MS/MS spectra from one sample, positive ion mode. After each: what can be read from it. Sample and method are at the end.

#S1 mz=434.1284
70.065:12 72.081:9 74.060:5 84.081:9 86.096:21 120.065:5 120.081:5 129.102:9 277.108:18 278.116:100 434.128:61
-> Low-mass fragments fit 129.102 C6H13N2O+, 86.096 C5H12N+, 84.081 C5H10N+, 72.081 C4H10N+, 70.065 C4H8N+. Formula candidates: C22H20N5O3S+ 0.11. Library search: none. Elutes at 2.7 min.

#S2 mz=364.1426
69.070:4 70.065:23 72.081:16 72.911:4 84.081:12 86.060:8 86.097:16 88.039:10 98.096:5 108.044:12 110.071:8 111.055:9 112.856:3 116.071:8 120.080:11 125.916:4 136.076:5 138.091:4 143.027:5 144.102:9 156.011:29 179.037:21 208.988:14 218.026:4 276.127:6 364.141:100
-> C18H23ClN3O3+; most likely C18H22ClN3O3 as [M+H]+. No structure assigned. Elutes at 2.7 min.
Annotated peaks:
  69.070 = C5H9+
  70.065 = C4H8N+
  72.081 = C4H10N+
  84.081 = C5H10N+
  86.060 = C4H8NO+
  86.097 = C5H12N+
  88.039 = C3H6NO2+
  98.096 = C6H12N+
  108.044 = C6H6NO+
  110.071 = C5H8N3+
  111.055 = C5H7N2O+
  116.071 = C5H10NO2+
  120.080 = C8H10N+
  136.076 = C8H10NO+
  138.091 = C8H12NO+
  144.102 = C7H14NO2+
  179.037 = C9H8ClN2+ (loss of C9H15NO3)
  208.988 = C9H4ClNO3+•
  276.127 = C15H19ClN3+ (loss of C3H4O3)
  364.141 = precursor

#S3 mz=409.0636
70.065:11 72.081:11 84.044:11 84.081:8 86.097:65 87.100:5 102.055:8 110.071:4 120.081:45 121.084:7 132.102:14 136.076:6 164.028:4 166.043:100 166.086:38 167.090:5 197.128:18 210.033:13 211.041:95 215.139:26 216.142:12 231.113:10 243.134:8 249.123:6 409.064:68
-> Low-mass fragments fit 136.076 C8H10NO+, 132.102 C6H14NO2+, 120.081 C8H10N+, 102.055 C4H8NO2+, 86.097 C5H12N+, 84.081 C5H10N+, 84.044 C4H6NO+, 72.081 C4H10N+, 70.065 C4H8N+. Formula candidates: C16H17N4O5S2+ 0.40. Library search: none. Elutes at 2.7 min.

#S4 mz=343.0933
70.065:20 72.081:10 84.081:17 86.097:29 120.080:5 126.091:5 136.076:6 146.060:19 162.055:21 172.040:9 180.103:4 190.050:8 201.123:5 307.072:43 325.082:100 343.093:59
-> Neutral losses: H2O to 325.082, 2 H2O to 307.072. Low-mass fragments fit 136.076 C8H10NO+, 120.080 C8H10N+, 86.097 C5H12N+, 84.081 C5H10N+, 72.081 C4H10N+, 70.065 C4H8N+. Formula candidates: C17H15N2O6+ 0.42; C12H20N2NaO6S+ 0.08. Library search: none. Elutes at 2.8 min.

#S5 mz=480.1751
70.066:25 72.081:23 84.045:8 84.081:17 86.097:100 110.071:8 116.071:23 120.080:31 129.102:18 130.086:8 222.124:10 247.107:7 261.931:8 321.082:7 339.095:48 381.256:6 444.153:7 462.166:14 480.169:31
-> Tentative composition C23H27N3NaO7+. This ion alone may not settle the call. Elutes at 2.8 min.
Annotated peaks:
  70.066 = C4H8N+
  72.081 = C4H10N+
  84.045 = C4H6NO+
  84.081 = C5H10N+
  86.097 = C5H12N+
  110.071 = C5H8N3+
  116.071 = C5H10NO2+
  120.080 = C8H10N+
  129.102 = C6H13N2O+
  130.086 = C6H12NO2+
  222.124 = C11H16N3O2+
  247.107 = C13H15N2O3+
  339.095 = C16H16N2NaO5+ (loss of C7H11NO2)
  480.169 = precursor

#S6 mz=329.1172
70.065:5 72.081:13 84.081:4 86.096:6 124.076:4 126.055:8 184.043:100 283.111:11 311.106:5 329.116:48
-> Tentative composition C14H21N2O5S+. Elutes at 2.9 min.
Annotated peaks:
  70.065 = C4H8N+
  72.081 = C4H10N+
  84.081 = C5H10N+
  86.096 = C5H12N+
  124.076 = C7H10NO+
  126.055 = C6H8NO2+
  184.043 = C8H10NO2S+ (loss of C6H11NO3)
  283.111 = C13H19N2O3S+ (loss of CH2O2)
  311.106 = C14H19N2O4S+ (loss of H2O)
  329.116 = precursor

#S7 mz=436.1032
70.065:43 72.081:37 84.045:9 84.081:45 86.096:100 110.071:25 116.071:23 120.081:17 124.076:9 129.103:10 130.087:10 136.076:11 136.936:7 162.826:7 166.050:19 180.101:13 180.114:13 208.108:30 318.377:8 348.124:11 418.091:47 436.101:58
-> Low-mass fragments fit 136.076 C8H10NO+, 130.087 C6H12NO2+, 129.103 C6H13N2O+, 124.076 C7H10NO+, 120.081 C8H10N+, 116.071 C5H10NO2+, 110.071 C5H8N3+, 86.096 C5H12N+, 84.081 C5H10N+, 84.045 C4H6NO+, 72.081 C4H10N+, 70.065 C4H8N+. No confident formula. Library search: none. Elutes at 2.8 min.

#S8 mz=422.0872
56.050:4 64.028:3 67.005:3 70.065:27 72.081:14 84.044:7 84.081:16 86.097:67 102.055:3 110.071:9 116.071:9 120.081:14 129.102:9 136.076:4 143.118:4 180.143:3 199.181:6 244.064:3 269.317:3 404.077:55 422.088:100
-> Neutral losses: H2O to 404.077. Low-mass fragments fit 143.118 C7H15N2O+, 136.076 C8H10NO+, 129.102 C6H13N2O+, 120.081 C8H10N+, 116.071 C5H10NO2+, 110.071 C5H8N3+, 86.097 C5H12N+, 84.081 C5H10N+, 84.044 C4H6NO+, 72.081 C4H10N+, 70.065 C4H8N+, 56.050 C3H6N+. Formula candidates: C20H18ClN3NaO4+ 0.23. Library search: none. Elutes at 2.7 min.

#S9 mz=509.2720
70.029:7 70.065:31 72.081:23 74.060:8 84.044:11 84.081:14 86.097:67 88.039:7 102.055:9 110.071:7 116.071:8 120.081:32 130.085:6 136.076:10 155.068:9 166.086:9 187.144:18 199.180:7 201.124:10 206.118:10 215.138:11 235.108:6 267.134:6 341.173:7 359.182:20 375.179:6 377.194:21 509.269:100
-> Low-mass fragments fit 136.076 C8H10NO+, 120.081 C8H10N+, 116.071 C5H10NO2+, 110.071 C5H8N3+, 102.055 C4H8NO2+, 88.039 C3H6NO2+, 86.097 C5H12N+, 84.081 C5H10N+, 84.044 C4H6NO+, 74.060 C3H8NO+, 72.081 C4H10N+, 70.065 C4H8N+, 70.029 C3H4NO+. Formula candidates: C23H37N6O7+ 0.13. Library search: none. Elutes at 2.8 min.

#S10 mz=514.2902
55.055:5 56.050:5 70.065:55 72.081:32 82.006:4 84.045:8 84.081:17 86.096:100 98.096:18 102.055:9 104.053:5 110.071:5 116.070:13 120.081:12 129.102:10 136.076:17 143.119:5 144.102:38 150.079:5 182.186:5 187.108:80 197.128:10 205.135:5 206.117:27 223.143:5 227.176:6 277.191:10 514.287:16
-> Low-mass fragments fit 144.102 C7H14NO2+, 136.076 C8H10NO+, 129.102 C6H13N2O+, 120.081 C8H10N+, 116.070 C5H10NO2+, 102.055 C4H8NO2+, 98.096 C6H12N+, 86.096 C5H12N+, 84.081 C5H10N+, 84.045 C4H6NO+, 72.081 C4H10N+, 70.065 C4H8N+, 56.050 C3H6N+, 55.055 C4H7+. Formula candidates: C28H40N3O6+ 0.26. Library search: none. Elutes at 2.7 min.

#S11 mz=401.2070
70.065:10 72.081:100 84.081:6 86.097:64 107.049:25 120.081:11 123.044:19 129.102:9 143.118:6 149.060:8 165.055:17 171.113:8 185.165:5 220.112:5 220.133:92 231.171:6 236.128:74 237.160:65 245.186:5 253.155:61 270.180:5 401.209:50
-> C22H29N2O5+; most likely C22H28N2O5 as [M+H]+. No structure assigned. Elutes at 2.8 min.
Structure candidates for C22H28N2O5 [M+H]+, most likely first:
  22% O=C(CCc1ccc(O)cc1)NCCCCNC(=O)CCc1ccc(O)c(O)c1 (in silico)
  78% none of these
Annotated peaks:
  70.065 = C4H8N+
  72.081 = C4H10N+
  84.081 = C5H10N+
  86.097 = C5H12N+
  107.049 = C7H7O+
  120.081 = C8H10N+
  123.044 = C7H7O2+
  129.102 = C6H13N2O+
  143.118 = C7H15N2O+
  149.060 = C9H9O2+
  165.055 = C9H9O3+
  171.113 = C8H15N2O2+
  185.165 = C10H21N2O+
  220.112 = C16H14N+ (loss of C6H15NO5)
  220.133 = C13H18NO2+ (loss of C9H11NO3)
  231.171 = C11H23N2O3+ (loss of C11H6O2)
  236.128 = C13H18NO3+ (loss of C9H11NO2)
  237.160 = C13H21N2O2+ (loss of C9H8O3)
  253.155 = C13H21N2O3+ (loss of C9H8O2)
  401.209 = precursor

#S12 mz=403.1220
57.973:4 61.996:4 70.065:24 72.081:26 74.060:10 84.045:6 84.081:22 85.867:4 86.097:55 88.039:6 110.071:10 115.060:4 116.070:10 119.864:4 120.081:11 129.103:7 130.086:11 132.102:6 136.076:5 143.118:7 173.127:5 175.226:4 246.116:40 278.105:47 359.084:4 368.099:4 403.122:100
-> Low-mass fragments fit 143.118 C7H15N2O+, 136.076 C8H10NO+, 132.102 C6H14NO2+, 130.086 C6H12NO2+, 129.103 C6H13N2O+, 120.081 C8H10N+, 116.070 C5H10NO2+, 110.071 C5H8N3+, 88.039 C3H6NO2+, 86.097 C5H12N+, 84.081 C5H10N+, 84.045 C4H6NO+, 74.060 C3H8NO+, 72.081 C4H10N+, 70.065 C4H8N+. Formula candidates: C22H19N4O2S+ 0.42. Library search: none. Elutes at 2.7 min.

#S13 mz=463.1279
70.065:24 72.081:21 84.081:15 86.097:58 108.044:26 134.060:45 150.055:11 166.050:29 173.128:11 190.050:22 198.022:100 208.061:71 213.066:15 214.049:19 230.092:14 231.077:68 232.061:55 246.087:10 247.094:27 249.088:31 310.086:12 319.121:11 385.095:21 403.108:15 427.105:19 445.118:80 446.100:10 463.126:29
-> C20H23N4O7S+; most likely C20H22N4O7S as [M+H]+. No structure assigned. Likely class: Benzene and substituted derivatives. Elutes at 2.8 min.
Annotated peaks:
  70.065 = C4H8N+
  72.081 = C4H10N+
  84.081 = C5H10N+
  86.097 = C5H12N+
  108.044 = C6H6NO+
  134.060 = C8H8NO+
  150.055 = C8H8NO2+
  166.050 = C8H8NO3+
  173.128 = C8H17N2O2+
  190.050 = C10H8NO3+
  198.022 = C8H8NO3S+
  208.061 = C10H10NO4+
  214.049 = C4H12N3O5S+
  230.092 = C12H12N3O2+
  246.087 = C12H12N3O3+
  249.088 = C12H13N2O4+
  310.086 = C13H16N3O4S+ (loss of C7H7NO3)
  385.095 = C15H19N3O7S+•
  403.108 = C18H19N4O5S+ (loss of C2H4O2)
  427.105 = C20H19N4O5S+ (loss of 2 H2O)
  445.118 = C20H21N4O6S+ (loss of H2O)
  446.100 = C20H20N3O7S+ (loss of NH3)
  463.126 = precursor

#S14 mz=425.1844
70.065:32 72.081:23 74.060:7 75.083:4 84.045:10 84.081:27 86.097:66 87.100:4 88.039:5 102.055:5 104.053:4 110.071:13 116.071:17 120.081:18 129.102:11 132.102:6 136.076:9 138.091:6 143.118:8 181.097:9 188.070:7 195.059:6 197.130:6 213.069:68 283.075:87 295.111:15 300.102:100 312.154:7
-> Low-mass fragments fit 143.118 C7H15N2O+, 138.091 C8H12NO+, 136.076 C8H10NO+, 132.102 C6H14NO2+, 120.081 C8H10N+, 116.071 C5H10NO2+, 110.071 C5H8N3+, 86.097 C5H12N+, 84.081 C5H10N+, 84.045 C4H6NO+, 74.060 C3H8NO+, 72.081 C4H10N+, 70.065 C4H8N+. Formula candidates: C19H29N4O5S+ 0.11. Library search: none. Elutes at 2.7 min.

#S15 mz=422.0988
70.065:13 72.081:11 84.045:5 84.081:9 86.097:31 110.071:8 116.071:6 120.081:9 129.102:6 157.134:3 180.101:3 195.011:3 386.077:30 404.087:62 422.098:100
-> Neutral losses: 2 H2O to 386.077. Formula candidates: C21H16N3O7+ 0.59; C16H21N3NaO7S+ 0.12. The first would be C21H15N3O7 as [M+H]+. Assuming C21H16N3O7+: fragments: 404.087 C21H14N3O6+, 386.077 C21H12N3O5+, 110.071 C5H8N3+, 84.045 C4H6NO+. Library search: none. Elutes at 2.8 min.

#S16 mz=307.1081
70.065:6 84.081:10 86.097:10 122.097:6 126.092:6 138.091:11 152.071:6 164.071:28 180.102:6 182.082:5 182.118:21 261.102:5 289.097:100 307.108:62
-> Ion formula C18H15N2O3+; adduct and structure open. This scan alone may not settle the call. Elutes at 2.8 min.
Annotated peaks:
  70.065 = C4H8N+
  152.071 = C8H10NO2+ (loss of C10H5NO)
  164.071 = C9H10NO2+ (loss of C9H5NO)
  261.102 = C17H13N2O+ (loss of CH2O2)
  289.097 = C18H13N2O2+ (loss of H2O)
  307.108 = precursor

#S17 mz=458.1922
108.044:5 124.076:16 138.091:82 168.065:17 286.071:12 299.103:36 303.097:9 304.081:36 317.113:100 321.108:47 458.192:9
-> Tentative composition C23H28N3O7+. Elutes at 2.7 min.
Annotated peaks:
  108.044 = C6H6NO+
  124.076 = C7H10NO+
  138.091 = C8H12NO+
  168.065 = C8H10NO3+
  286.071 = C15H12NO5+ (loss of C8H16N2O2)
  299.103 = C16H15N2O4+ (loss of C7H13NO3)
  303.097 = C15H15N2O5+ (loss of C8H13NO2)
  304.081 = C15H14NO6+ (loss of C8H14N2O)
  317.113 = C16H17N2O5+ (loss of C7H11NO2)
  321.108 = C15H17N2O6+ (loss of C8H11NO)
  458.192 = precursor

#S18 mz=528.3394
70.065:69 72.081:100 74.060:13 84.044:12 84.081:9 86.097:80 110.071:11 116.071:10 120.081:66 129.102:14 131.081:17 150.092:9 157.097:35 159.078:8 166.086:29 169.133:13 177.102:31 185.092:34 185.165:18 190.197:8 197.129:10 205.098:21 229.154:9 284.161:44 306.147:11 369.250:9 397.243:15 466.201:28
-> C25H46N5O7+; most likely C25H45N5O7 as [M+H]+. No structure assigned. Elutes at 2.8 min.
Annotated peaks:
  70.065 = C4H8N+
  72.081 = C4H10N+
  74.060 = C3H8NO+
  84.044 = C4H6NO+
  84.081 = C5H10N+
  86.097 = C5H12N+
  110.071 = C5H8N3+
  116.071 = C5H10NO2+
  120.081 = C8H10N+
  129.102 = C6H13N2O+
  131.081 = C5H11N2O2+
  150.092 = C9H12NO+
  157.097 = C7H13N2O2+
  166.086 = C9H12NO2+
  169.133 = C9H17N2O+
  177.102 = C10H13N2O+
  185.092 = C8H13N2O3+
  185.165 = C10H21N2O+
  197.129 = C10H17N2O2+
  205.098 = C11H13N2O2+
  229.154 = C11H21N2O3+
  284.161 = C13H22N3O4+
  306.147 = C17H22O5+•
  369.250 = C18H33N4O4+ (loss of C7H13NO3)
  397.243 = C19H33N4O5+ (loss of C6H13NO2)

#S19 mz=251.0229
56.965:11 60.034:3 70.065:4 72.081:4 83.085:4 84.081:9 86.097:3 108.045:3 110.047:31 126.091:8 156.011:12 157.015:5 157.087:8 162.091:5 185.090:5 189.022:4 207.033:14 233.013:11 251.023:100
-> Neutral losses: H2O to 233.013, CO2 to 207.033. Low-mass fragments fit 108.045 C6H6NO+, 83.085 C6H11+. No confident formula. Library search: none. Elutes at 2.8 min.

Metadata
Organism or sample type: Homo sapiens
Instrument: Q Exactive
Clinical group: rheumatoid arthritis
Material: feces
Time: 14 days before diet
Treatment: Rox diet
Data set: Pilot Data - Human Rheumatoid arthritis
Keywords: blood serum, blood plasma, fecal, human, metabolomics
